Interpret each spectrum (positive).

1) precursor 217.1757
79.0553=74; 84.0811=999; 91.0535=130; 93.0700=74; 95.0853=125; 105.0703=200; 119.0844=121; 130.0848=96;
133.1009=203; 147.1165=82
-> No confident formula. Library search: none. RT = 396 s

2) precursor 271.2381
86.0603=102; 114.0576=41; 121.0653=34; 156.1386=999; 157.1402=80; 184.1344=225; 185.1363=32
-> By mass alone: 156.1386 C9H18NO+, 86.0603 C4H8NO+. Tentative formulas, best first: C15H31N2O2+, score 0.38. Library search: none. RT = 330 s

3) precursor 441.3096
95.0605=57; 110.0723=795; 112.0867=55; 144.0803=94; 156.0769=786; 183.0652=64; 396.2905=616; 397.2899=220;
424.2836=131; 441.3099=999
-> Neutral losses: NH3 to 424.2836. By mass alone: 156.0769 C6H10N3O2+, 112.0867 C5H10N3+, 95.0605 C5H7N2+. No confident formula. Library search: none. RT = 393 s

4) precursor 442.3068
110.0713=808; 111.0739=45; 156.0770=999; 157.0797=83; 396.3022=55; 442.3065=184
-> Tentatively the lipid FA 20:4 amide of histidine (C26H39N3O3, [M+H]+). RT = 381 s

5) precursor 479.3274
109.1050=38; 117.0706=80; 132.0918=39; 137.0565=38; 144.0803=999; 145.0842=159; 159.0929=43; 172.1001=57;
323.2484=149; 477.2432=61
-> Tentative composition C30H43N2O3+. RT = 368 s

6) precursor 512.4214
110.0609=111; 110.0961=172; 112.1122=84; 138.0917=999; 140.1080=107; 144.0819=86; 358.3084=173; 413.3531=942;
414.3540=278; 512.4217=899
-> By mass alone: 138.0917 C8H12NO+, 112.1122 C7H14N+, 110.0961 C7H12N+. Tentative formulas, best first: C32H54N3O2+, score 0.14. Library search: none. RT = 397 s

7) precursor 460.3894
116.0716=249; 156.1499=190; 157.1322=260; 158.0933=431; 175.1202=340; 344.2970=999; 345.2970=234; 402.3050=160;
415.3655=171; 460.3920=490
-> By mass alone: 156.1499 C8H18N3+. No confident formula. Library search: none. RT = 383 s

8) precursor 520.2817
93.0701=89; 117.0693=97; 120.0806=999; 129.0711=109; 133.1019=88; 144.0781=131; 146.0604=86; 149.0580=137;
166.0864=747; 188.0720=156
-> By mass alone: 133.1019 C10H13+, 120.0806 C8H10N+, 93.0701 C7H9+. No confident formula. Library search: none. RT = 379 s

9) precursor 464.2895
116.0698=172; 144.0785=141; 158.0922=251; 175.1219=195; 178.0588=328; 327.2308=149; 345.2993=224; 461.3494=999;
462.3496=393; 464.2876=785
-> Ion formula C26H39N3NaO3+; adduct and structure open. This ion alone may not settle the call. RT = 383 s

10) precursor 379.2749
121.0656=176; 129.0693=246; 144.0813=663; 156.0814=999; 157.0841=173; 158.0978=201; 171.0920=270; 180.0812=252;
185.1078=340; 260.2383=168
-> Peaks explained: 185.1078 C12H13N2+, 156.0814 C11H10N+. Tentative composition C25H35N2O+. RT = 383 s

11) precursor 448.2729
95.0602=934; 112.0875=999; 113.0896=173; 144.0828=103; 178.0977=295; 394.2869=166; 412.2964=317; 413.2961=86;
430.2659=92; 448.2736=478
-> Neutral losses: HCl to 412.2964. By mass alone: 95.0602 C5H7N2+. Tentative formulas, best first: C25H39ClN3O2+, score 0.45. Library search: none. RT = 343 s

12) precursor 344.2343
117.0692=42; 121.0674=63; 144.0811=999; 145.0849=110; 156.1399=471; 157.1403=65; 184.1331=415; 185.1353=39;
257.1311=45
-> Main product ions: 184.1331 C10H18NO2+, 117.0692 C9H9+. Likely formula C20H29N3O2 ([M+H]+, ion C20H30N3O2+). RT = 330 s

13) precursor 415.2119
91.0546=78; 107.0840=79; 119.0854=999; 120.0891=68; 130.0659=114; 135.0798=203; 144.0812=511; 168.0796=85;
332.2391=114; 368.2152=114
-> Likely formula C24H30O6 ([M+H]+, ion C24H31O6+). RT = 384 s

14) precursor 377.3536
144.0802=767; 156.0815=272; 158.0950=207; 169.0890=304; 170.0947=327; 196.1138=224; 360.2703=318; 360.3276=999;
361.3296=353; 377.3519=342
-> Neutral losses: NH3 to 360.3276. Tentatively the lipid FA 20:3 amide of putrescine (C24H44N2O, [M+H]+). RT = 399 s

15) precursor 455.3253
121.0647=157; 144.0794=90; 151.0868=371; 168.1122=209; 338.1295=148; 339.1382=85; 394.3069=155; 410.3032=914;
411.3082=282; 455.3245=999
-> Neutral losses: CH3NO to 410.3032. Probably FA 20:4 amide of lysine, C26H44N2O3, as [M+Na]+. This ion alone may not settle the call. RT = 396 s

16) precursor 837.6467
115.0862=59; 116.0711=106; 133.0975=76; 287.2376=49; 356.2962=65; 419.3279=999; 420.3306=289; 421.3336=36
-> Possibly a dimer of the ion at 419.3279. By mass alone: 133.0975 C5H13N2O2+, 116.0711 C5H10NO2+, 115.0862 C5H11N2O+. No confident formula. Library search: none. RT = 392 s

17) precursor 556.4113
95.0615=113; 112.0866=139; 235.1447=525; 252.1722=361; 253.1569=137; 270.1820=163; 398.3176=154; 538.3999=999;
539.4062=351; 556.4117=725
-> Neutral losses: H2O to 538.3999. By mass alone: 112.0866 C5H10N3+. No confident formula. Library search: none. RT = 384 s

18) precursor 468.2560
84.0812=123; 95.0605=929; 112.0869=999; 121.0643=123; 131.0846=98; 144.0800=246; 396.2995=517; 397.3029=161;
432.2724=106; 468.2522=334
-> By mass alone: 112.0869 C5H10N3+, 95.0605 C5H7N2+, 84.0812 C5H10N+. No confident formula. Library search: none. RT = 401 s

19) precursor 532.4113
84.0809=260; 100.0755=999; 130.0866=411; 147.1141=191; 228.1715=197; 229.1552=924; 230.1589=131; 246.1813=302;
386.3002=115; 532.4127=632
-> Assigned ions: 229.1552 C11H21N2O3+, 100.0755 C5H10NO+. Likely formula C31H53N3O4 ([M+H]+, ion C31H54N3O4+). Class: Carboxylic acids and derivatives. RT = 396 s

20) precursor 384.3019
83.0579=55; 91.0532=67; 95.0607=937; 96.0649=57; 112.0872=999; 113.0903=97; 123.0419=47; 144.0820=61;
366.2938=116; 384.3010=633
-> By mass alone: 112.0872 C5H10N3+, 95.0607 C5H7N2+. Tentative formulas, best first: C24H38N3O+, score 0.88. The first would be C24H37N3O as [M+H]+. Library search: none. RT = 376 s

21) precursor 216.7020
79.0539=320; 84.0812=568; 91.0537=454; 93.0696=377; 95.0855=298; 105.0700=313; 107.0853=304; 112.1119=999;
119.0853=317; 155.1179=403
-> No confident formula. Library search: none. RT = 343 s

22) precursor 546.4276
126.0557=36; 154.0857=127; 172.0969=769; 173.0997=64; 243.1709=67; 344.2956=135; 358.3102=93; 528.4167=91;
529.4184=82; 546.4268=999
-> Neutral losses: H2O to 528.4167. Peaks explained: 344.2956 C23H38NO+, 172.0969 C8H14NO3+, 154.0857 C8H12NO2+. Likely formula C32H55N3O4 ([M+H]+, ion C32H56N3O4+). RT = 385 s.
Ranked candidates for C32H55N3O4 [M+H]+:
CCCCCC=CCC=CCC=CCC=CCCCC(=O)NCCCCNCCCNC(=O)CCCC(=O)O (in silico) 0.17
other 0.83

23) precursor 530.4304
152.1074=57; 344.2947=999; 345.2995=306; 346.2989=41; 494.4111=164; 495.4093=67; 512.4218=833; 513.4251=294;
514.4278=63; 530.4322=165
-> By mass alone: 152.1074 C9H14NO+. Tentative formulas, best first: C32H56N3O3+, score 0.61. The first would be C32H55N3O3 as [M+H]+. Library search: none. RT = 390 s

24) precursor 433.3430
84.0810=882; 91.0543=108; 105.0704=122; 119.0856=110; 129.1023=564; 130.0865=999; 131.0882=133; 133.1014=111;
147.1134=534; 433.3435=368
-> Main product ions: 147.1134 C6H15N2O2+, 133.1014 C10H13+, 130.0865 C6H12NO2+, 129.1023 C6H13N2O+, 105.0704 C8H9+, 84.0810 C5H10N+. Probably FA 20:4 amide of lysine, C26H44N2O3, as [M+H]+. RT = 381 s

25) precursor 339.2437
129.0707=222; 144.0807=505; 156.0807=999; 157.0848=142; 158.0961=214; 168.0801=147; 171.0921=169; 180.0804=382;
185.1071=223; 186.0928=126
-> Likely formula C22H30N2O ([M+H]+, ion C22H31N2O+). RT = 354 s

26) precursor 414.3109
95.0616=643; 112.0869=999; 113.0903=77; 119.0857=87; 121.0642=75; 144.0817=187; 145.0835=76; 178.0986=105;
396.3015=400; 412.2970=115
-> Peaks explained: 396.3015 C25H38N3O+, 178.0986 C9H12N3O+, 119.0857 C9H11+, 112.0869 C5H10N3+. Likely formula C25H39N3O2 ([M+H]+, ion C25H40N3O2+). RT = 339 s

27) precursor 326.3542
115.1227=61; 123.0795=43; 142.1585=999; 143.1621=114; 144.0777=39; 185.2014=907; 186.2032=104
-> Likely formula C20H43N3 ([M+H]+, ion C20H44N3+). RT = 407 s

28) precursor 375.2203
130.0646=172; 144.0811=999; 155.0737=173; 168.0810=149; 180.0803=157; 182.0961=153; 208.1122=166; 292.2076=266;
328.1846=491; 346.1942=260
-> No confident formula. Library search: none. RT = 356 s

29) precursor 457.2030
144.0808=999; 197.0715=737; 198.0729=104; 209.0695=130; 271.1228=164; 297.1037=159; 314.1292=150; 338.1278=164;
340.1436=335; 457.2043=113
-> Tentative composition C30H25N4O+. RT = 402 s

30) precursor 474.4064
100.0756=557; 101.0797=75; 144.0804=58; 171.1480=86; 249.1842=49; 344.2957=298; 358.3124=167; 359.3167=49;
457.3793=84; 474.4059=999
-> Neutral losses: NH3 to 457.3793. By mass alone: 100.0756 C5H10NO+. No confident formula. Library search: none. RT = 388 s

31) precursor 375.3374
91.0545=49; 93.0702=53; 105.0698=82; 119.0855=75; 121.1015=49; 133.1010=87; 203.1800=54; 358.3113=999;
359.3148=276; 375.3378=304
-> Neutral losses: NH3 to 358.3113. Tentatively the lipid FA 21:4 amide of 1,3-diaminopropane (C24H42N2O, [M+H]+). RT = 387 s

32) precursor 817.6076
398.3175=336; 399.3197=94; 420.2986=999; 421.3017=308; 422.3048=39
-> Likely formula C25H39N3O ([2M+Na]+, ion C50H78N6NaO2+). Class: Fatty Acyls. This ion alone may not settle the call. RT = 391 s

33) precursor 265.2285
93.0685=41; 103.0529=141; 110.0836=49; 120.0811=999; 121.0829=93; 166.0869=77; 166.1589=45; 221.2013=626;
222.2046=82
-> By mass alone: 120.0811 C8H10N+. Tentative formulas, best first: C16H29N2O+, score 0.68. The first would be C16H28N2O as [M+H]+. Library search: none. RT = 325 s

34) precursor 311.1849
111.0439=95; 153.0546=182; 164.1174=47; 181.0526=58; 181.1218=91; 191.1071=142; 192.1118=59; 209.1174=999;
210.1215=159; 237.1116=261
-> Likely formula C17H26O5 ([M+H]+, ion C17H27O5+). RT = 364 s

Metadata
Instrument: maXis
This injection: method: LC-MS/MS positive mode, maXis Q-ToF; material: synthetic N-acyl amide mixture from C20:4 fatty acid; run type: standard
Title: Synthetic mixtures of acyl amides
Tags: acyl amides, lipid
